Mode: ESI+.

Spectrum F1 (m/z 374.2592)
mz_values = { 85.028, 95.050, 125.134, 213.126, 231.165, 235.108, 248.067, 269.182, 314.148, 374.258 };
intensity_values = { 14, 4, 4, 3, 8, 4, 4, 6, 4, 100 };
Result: Low-mass fragments fit 95.050 C6H7O+, 85.028 C4H5O2+. tR 213 s.

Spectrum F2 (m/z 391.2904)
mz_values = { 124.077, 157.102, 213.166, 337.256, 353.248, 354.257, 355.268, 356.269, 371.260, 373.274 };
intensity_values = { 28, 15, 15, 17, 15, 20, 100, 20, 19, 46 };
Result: Losses from the precursor: 2 H2O to 355.268, 3 H2O to 337.256. Low-mass fragments fit 157.102 C12H13+. tR 220 s.

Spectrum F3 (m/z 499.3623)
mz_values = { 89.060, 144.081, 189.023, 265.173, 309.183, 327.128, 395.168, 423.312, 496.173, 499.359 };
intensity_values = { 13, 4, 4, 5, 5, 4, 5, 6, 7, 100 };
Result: Low-mass fragments fit 144.081 C10H10N+, 89.060 C4H9O2+. tR 221 s.

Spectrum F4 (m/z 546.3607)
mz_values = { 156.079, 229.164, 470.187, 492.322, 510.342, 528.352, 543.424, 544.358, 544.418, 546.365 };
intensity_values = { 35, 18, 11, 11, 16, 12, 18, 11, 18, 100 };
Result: Losses from the precursor: H2O to 528.352, 2 H2O to 510.342. tR 222 s.

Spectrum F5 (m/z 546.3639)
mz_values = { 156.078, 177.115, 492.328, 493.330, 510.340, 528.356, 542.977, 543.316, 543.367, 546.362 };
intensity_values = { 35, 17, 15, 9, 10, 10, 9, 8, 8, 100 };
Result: Ranked ion formulas (unconfirmed): C28H52NO9+ (47% of fragment height). Top candidate: [M+H]+ of C28H51NO9. If C28H52NO9+: assigned ions: 528.356 C28H50NO8+, 510.340 C28H48NO7+. Losses from the precursor: H2O to 528.356, 2 H2O to 510.340. tR 224 s.

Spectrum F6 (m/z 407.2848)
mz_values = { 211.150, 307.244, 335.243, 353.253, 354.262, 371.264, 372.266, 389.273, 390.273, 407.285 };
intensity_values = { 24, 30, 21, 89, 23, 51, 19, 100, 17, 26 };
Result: Losses from the precursor: H2O to 389.273, 2 H2O to 371.264, 3 H2O to 353.253. tR 228 s.

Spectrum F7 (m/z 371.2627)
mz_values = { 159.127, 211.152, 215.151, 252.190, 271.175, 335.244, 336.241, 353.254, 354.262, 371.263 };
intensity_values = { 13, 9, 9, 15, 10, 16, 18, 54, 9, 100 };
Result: Losses from the precursor: H2O to 353.254. tR 231 s.

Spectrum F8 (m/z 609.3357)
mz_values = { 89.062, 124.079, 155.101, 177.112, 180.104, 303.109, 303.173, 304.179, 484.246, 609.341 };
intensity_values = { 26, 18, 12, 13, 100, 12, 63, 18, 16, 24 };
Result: Not annotated. tR 231 s.

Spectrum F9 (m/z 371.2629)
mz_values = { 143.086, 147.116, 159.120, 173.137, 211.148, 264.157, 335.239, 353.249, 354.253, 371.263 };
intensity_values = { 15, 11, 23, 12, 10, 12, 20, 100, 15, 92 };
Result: Ranked ion formulas (unconfirmed): C21H39O3S+ (44% of fragment height). Low-mass fragments fit 143.086 C11H11+. tR 232 s.

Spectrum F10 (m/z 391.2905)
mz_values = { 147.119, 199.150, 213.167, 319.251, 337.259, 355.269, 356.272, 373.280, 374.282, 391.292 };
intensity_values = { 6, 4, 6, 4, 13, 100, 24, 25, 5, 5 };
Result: Ranked ion formulas (unconfirmed): C21H43O4S+ (87% of fragment height). Losses from the precursor: H2O to 373.280, 2 H2O to 355.269, 3 H2O to 337.259. tR 236 s.

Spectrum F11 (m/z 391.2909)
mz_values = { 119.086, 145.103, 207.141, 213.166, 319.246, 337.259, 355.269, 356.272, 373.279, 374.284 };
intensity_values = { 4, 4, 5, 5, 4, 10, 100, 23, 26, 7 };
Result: Losses from the precursor: H2O to 373.279, 2 H2O to 355.269. tR 237 s.

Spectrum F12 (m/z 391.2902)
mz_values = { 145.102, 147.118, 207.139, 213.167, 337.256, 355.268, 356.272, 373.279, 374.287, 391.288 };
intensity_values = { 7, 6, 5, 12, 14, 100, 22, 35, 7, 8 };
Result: Ranked ion formulas (unconfirmed): C21H43O4S+ (78% of fragment height). Losses from the precursor: H2O to 373.279, 2 H2O to 355.268, 3 H2O to 337.256. Low-mass fragments fit 147.118 C11H15+, 145.102 C11H13+. tR 237 s.

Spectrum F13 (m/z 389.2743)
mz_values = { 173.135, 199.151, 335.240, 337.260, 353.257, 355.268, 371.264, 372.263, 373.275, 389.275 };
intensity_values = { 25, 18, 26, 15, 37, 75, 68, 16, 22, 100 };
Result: Losses from the precursor: H2O to 371.264. tR 239 s.

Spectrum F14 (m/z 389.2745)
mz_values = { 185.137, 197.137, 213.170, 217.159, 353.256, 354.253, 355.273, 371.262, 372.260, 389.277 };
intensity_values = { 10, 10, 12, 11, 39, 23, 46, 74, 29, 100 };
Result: Losses from the precursor: H2O to 371.262. tR 240 s.

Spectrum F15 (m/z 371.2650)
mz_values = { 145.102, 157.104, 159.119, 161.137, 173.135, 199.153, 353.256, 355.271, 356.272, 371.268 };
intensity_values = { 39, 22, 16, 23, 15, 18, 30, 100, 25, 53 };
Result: Ranked ion formulas (unconfirmed): C18H35N4O4+ (34% of fragment height). Losses from the precursor: H2O to 353.256. Low-mass fragments fit 145.102 C11H13+. tR 240 s.

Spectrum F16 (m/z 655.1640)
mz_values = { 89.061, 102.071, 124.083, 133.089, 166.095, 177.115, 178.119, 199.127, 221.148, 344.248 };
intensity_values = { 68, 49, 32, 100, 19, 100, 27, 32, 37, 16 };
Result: Low-mass fragments fit 89.061 C4H9O2+. tR 247 s.

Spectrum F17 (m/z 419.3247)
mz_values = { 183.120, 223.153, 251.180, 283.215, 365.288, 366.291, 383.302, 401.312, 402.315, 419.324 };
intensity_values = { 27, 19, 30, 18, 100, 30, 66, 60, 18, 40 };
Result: Losses from the precursor: H2O to 401.312, 2 H2O to 383.302. tR 249 s.

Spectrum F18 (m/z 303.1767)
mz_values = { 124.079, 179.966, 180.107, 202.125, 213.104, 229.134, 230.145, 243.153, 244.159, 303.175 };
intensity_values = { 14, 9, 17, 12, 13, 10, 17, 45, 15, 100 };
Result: No annotation. tR 249 s.

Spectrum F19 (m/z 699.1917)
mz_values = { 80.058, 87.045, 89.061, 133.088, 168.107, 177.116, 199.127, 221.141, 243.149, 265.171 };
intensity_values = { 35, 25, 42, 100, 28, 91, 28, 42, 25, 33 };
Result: Low-mass fragments fit 89.061 C4H9O2+, 87.045 C4H7O2+. tR 250 s.

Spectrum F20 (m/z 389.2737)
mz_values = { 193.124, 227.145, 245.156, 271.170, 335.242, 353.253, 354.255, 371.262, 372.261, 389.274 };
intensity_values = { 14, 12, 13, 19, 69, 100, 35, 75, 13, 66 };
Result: Ranked ion formulas (unconfirmed): C21H41O4S+ (65% of fragment height). Losses from the precursor: H2O to 371.262, 2 H2O to 353.253, 3 H2O to 335.242. tR 253 s.

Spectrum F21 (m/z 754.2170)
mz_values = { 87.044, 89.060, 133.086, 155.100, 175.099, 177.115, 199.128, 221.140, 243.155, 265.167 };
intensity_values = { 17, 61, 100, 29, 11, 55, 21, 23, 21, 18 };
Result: Low-mass fragments fit 89.060 C4H9O2+, 87.044 C4H7O2+. tR 253 s.

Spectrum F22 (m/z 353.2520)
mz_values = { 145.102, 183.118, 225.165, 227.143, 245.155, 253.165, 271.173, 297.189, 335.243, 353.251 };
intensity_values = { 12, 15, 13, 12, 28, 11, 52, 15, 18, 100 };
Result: Losses from the precursor: H2O to 335.243, C4H8 to 297.189. Low-mass fragments fit 145.102 C11H13+. tR 253 s.

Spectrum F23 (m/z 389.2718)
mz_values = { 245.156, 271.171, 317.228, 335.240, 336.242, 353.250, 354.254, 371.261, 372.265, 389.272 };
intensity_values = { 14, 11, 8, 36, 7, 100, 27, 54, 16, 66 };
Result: Likely 7-Ketodeoxycholic acid, CC(CCC(=O)O)C1CCC2C3C(=O)CC4CC(O)CCC4(C)C3CC(O)C12C (C24H38O5, [M+H-H2O]+). Confidence 0.72. tR 253 s.
Chance of each structure: 7-Ketodeoxycholic acid, CC(CCC(=O)O)C1CCC2C3C(=O)CC4CC(O)CCC4(C)C3CC(O)C12C as [M+H-H2O]+: 0.72; CC(CCC(=O)O)C1CCC2C3=CCC4CC(O)CCC4(C)C3=CC(O)C21C as [M+H]+: 0.04; something else: 0.24
Annotated peaks: 389.272: C24H37O4+ precursor; 371.261: C24H35O3+ loss of H2O; 353.250: C24H33O2+ loss of 2 H2O; 317.228: C24H29+ loss of H8O4; 271.171: C18H23O2+; 245.156: C16H21O2+

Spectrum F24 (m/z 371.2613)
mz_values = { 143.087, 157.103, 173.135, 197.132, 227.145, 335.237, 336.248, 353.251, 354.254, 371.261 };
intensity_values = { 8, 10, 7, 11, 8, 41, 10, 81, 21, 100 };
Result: Best ion formula, uncertain: C24H35O3+. This scan alone may not settle the call. tR 254 s.

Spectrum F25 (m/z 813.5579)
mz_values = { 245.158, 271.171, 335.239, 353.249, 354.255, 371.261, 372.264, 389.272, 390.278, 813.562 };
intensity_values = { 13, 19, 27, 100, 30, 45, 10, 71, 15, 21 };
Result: Best ion formula, uncertain: C48H77O10+. This scan alone may not settle the call. Confidence 0.82. tR 254 s.
Annotated peaks: 389.272: C24H37O4+; 371.261: C24H35O3+; 353.249: C24H33O2+; 335.239: C24H31O+; 271.171: C18H23O2+

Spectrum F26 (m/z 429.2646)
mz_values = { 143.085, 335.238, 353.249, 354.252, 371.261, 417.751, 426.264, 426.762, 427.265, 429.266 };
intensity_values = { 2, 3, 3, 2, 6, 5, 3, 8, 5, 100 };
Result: No confident match or formula. tR 254 s.

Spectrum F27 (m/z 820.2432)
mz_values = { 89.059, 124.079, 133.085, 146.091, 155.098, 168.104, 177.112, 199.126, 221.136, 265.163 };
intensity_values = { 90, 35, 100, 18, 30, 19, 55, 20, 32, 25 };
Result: Low-mass fragments fit 146.091 C5H12N3O2+, 89.059 C4H9O2+. tR 256 s.

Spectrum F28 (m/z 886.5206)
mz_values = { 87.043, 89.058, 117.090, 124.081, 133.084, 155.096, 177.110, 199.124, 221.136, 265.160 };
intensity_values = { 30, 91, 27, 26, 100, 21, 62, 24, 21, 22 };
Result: Low-mass fragments fit 87.043 C4H7O2+. tR 258 s.

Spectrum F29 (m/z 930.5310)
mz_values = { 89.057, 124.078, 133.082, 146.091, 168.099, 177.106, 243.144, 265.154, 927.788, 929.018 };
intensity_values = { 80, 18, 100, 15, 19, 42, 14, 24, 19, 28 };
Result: Low-mass fragments fit 146.091 C5H12N3O2+. tR 260 s.

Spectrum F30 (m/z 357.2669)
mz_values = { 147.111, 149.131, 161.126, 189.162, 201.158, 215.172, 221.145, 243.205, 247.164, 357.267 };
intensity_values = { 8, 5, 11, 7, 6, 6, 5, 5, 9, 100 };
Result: No confident match or formula. tR 263 s.

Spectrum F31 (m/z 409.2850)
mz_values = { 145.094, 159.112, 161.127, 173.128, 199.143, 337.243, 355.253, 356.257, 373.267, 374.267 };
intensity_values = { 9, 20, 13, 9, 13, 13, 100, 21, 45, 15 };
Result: Losses from the precursor: 3 H2O to 355.253. tR 265 s.

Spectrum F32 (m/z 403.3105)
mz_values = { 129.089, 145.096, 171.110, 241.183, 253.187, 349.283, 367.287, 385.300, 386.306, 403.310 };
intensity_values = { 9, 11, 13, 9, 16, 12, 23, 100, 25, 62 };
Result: Losses from the precursor: H2O to 385.300. Low-mass fragments fit 145.096 C6H13N2O2+. tR 266 s.

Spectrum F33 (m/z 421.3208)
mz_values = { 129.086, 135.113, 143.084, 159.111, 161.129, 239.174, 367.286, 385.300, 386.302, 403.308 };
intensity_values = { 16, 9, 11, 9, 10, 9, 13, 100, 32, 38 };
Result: Losses from the precursor: H2O to 403.308, 2 H2O to 385.300. tR 267 s.

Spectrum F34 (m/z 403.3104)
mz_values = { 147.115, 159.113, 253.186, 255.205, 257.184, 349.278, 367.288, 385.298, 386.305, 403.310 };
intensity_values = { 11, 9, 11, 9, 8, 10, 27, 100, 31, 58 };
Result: Losses from the precursor: H2O to 385.298, 2 H2O to 367.288, 3 H2O to 349.278. tR 268 s.

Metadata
Source: Homo sapiens
Acquired on: impact
Preparation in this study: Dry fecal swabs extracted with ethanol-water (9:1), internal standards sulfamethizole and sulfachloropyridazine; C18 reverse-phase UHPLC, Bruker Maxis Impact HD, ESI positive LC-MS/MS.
Extract: ethanol-water (9:1)
Clinical group: healthy
Method: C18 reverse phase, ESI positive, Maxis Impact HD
Time: day 18
Material: feces
Title: Malawi Legume Study
